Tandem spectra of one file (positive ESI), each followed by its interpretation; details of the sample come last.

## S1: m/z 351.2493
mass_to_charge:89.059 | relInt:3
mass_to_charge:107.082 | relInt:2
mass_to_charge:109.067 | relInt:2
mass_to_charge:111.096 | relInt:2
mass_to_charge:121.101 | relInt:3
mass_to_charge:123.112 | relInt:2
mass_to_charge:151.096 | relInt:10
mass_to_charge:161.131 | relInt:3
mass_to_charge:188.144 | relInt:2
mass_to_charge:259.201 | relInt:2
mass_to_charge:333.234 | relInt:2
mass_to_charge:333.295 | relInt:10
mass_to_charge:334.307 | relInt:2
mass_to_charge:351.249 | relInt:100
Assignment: By mass alone: 89.059 C4H9O2+. Possible markers: 89.059 (polyethylene glycol unit). No confident formula. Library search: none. Elutes at 8.6 min.

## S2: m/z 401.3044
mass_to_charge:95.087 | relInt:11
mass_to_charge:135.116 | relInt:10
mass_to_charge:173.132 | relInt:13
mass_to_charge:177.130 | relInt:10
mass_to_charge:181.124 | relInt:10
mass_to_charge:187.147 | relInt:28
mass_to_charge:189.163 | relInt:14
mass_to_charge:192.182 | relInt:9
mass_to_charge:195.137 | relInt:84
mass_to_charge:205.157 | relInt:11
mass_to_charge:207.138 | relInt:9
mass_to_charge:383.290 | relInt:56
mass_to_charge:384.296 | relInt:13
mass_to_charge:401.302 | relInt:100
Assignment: By mass alone: 173.132 C13H17+. No confident formula. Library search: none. Elutes at 8.8 min.

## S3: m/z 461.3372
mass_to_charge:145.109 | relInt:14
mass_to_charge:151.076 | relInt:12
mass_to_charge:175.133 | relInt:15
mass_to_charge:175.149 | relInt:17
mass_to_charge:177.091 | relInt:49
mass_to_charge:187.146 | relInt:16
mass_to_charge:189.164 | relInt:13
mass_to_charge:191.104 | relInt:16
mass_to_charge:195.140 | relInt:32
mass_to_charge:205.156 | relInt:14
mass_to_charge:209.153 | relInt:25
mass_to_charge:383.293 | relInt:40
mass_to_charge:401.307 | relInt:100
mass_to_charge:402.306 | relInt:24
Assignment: Best ion formula, uncertain: C30H46NaO2+. Another ion of the same compound would help confirm this. Elutes at 8.8 min.

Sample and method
Species: Euphorbia hirta
Mass spectrometer: Maxis II q-TOF
Preparation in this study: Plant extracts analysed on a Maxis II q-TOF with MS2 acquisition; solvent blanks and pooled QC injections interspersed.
Dataset: Various plant parts
Repository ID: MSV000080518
